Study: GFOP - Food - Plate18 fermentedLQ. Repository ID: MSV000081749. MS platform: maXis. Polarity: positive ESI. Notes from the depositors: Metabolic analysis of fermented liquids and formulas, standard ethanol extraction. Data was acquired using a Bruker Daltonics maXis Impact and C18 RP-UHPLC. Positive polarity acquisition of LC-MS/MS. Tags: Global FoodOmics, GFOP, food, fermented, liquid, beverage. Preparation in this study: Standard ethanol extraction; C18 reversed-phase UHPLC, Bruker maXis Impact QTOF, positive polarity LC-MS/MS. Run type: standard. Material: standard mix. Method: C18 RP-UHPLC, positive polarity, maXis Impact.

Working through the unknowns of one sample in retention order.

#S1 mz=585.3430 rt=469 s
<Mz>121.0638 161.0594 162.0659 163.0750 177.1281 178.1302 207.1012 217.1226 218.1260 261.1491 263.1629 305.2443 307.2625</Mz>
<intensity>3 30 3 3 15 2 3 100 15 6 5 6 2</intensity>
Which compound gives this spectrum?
Tentative composition C34H49O8+. Estimated probability 0.63.
Chance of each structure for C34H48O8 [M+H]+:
Cc1cc(C=CC(=O)OCCOCCOCCOC(=O)CCc2cc(C)c(O)c(C(C)(C)C)c2)cc(C(C)(C)C)c1O (in silico) (0.19)
other (0.81)

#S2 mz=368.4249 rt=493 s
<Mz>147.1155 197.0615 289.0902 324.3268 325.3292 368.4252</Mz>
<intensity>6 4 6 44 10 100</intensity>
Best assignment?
Tentative composition C25H54N+.

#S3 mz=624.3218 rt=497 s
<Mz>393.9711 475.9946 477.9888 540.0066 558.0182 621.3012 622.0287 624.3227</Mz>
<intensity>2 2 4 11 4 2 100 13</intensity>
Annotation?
Tentative composition C28H50NO14+. This spectrum alone may not be enough to confirm it. Much of the strong signal is not assigned to this ion.

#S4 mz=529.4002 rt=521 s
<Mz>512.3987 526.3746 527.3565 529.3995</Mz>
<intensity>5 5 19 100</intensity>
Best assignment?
Tentative composition C32H53N2O4+.

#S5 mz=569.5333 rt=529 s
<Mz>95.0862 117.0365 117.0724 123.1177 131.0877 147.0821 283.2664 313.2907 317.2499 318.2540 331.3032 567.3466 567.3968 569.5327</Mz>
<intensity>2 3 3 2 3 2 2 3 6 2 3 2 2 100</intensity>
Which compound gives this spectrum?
By mass alone: 123.1177 C9H15+, 95.0862 C7H11+.

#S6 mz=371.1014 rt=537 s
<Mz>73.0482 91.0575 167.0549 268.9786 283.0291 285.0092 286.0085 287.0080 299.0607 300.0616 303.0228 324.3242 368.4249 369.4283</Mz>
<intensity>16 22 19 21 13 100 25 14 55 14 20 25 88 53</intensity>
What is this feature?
Likely siloxane background ion. Estimated probability 0.95.

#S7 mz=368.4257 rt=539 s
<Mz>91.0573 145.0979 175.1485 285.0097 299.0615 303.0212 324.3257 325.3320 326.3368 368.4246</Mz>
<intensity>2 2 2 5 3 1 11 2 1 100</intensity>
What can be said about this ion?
Tentative composition C25H54N+.

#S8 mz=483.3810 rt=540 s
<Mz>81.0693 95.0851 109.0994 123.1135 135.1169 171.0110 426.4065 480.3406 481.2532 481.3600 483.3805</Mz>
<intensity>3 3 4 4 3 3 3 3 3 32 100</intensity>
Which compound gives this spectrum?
Tentative composition C30H52NaO3+. This spectrum alone may not be enough to confirm it.

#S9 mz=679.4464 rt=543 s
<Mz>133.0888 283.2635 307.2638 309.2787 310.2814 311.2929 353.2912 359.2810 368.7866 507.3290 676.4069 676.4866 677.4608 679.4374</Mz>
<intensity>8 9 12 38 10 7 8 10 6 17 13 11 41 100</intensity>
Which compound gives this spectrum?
Unknown.

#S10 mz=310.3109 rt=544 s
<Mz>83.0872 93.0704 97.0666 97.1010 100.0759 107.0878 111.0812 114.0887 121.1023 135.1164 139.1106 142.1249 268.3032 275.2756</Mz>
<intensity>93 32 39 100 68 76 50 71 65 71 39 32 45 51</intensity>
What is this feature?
By mass alone: 111.0812 C7H11O+, 97.1010 C7H13+, 93.0704 C7H9+.

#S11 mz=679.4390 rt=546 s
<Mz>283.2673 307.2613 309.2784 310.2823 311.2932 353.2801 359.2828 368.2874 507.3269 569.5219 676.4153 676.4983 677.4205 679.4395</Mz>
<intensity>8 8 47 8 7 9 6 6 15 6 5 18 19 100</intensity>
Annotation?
No confident match or formula.

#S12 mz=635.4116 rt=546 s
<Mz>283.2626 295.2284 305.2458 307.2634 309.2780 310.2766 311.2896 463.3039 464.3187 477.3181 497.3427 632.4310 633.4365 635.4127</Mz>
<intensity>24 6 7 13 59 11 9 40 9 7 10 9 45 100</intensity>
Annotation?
Unknown.

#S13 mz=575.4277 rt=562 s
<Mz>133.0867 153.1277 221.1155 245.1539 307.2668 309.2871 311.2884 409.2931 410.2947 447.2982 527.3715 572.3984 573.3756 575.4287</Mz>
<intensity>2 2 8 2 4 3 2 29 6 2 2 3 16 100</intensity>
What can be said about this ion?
By mass alone: 153.1277 C10H17O+, 133.0867 C6H13O3+.

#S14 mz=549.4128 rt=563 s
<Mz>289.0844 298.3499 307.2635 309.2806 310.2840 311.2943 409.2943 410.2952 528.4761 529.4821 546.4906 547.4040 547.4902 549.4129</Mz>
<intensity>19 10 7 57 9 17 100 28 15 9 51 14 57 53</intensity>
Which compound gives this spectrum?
Unknown.

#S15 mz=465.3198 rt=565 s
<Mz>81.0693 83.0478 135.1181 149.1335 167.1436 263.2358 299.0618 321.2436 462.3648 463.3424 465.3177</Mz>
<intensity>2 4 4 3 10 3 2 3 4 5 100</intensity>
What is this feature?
By mass alone: 167.1436 C11H19O+, 149.1335 C11H17+, 81.0693 C6H9+.

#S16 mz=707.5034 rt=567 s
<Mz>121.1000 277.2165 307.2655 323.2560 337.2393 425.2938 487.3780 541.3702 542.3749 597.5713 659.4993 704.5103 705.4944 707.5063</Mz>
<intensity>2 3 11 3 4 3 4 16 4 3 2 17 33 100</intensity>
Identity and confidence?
No confident match or formula.

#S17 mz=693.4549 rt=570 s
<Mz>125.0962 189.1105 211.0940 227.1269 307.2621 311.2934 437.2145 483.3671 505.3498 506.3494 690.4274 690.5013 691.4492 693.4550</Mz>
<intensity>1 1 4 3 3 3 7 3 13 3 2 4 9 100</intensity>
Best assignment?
Fragments: 437.2145 C21H34NaO8+, 311.2934 C20H39O2+, 211.0940 C9H16NaO4+. Tentative composition C37H66NaO10+.

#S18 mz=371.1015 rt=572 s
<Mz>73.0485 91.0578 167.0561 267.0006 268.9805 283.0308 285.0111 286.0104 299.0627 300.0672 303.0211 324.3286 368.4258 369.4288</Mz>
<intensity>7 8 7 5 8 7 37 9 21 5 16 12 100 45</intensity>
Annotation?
Likely siloxane background ion. Estimated probability 0.95.

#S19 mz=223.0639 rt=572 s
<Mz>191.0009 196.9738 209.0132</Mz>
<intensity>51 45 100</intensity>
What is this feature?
Tentative composition C9H19S3+. Much of the strong signal is not assigned to this ion.

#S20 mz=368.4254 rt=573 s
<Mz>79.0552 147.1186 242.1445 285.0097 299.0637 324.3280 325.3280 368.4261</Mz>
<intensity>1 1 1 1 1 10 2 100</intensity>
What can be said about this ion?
Tentative composition C25H54N+.

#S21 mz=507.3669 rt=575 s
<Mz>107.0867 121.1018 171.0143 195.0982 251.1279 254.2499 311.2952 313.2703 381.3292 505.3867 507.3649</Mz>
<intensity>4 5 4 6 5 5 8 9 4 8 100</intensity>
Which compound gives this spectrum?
Tentative composition C28H52NaO6+. A better scan would help confirm this.

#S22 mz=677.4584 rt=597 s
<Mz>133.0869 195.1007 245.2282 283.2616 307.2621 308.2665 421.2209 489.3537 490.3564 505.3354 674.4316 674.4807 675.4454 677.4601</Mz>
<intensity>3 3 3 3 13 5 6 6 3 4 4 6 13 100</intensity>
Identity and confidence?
By mass alone: 133.0869 C6H13O3+. Possible markers: 133.0869 (polyethylene glycol unit).

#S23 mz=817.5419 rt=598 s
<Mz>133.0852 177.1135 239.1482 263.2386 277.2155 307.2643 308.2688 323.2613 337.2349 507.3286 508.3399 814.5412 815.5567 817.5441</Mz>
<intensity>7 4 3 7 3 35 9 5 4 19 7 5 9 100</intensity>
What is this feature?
No annotation.

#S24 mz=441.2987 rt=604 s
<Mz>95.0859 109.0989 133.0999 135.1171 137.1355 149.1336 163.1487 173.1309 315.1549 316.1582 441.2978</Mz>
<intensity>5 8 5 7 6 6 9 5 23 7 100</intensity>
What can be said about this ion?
Tentative composition C26H42NaO4+. A better scan would help confirm this. Estimated probability 0.84.
Chance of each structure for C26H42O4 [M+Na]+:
Diisononyl phthalate, CC(C)CCCCCCOC(=O)c1ccccc1C(=O)OCCCCCCC(C)C (0.34)
bis(4,6-dimethylheptyl) benzene-1,2-dicarboxylate, CC(C)CC(C)CCCOC(=O)c1ccccc1C(=O)OCCCC(C)CC(C)C (0.03)
other (0.63)

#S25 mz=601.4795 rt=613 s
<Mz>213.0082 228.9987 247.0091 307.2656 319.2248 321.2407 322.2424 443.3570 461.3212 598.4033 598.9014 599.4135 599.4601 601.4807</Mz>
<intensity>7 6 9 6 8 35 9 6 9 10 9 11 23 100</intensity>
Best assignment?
Tentative composition C36H66NaO5+. A better scan would help confirm this.

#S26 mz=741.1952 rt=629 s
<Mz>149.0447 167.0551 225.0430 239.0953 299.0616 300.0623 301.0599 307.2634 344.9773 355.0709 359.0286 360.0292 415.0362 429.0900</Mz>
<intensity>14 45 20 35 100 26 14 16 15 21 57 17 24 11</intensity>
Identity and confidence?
Likely siloxane background ion. Estimated probability 0.95.

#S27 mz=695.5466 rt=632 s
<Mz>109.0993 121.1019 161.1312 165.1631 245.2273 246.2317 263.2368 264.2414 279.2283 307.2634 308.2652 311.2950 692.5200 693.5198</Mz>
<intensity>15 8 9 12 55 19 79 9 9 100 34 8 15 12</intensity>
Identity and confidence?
By mass alone: 165.1631 C12H21+, 121.1019 C9H13+.

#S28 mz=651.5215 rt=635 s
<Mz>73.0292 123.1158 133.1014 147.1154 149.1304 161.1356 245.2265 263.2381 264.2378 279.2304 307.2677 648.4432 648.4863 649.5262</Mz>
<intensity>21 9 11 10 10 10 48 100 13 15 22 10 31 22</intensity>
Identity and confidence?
By mass alone: 133.1014 C10H13+, 73.0292 C3H5O2+.

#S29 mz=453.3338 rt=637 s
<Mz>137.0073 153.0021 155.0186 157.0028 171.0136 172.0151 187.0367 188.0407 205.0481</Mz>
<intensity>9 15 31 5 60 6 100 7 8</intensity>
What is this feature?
Tentative composition C28H46NaO3+. Another ion of the same compound would help confirm this.
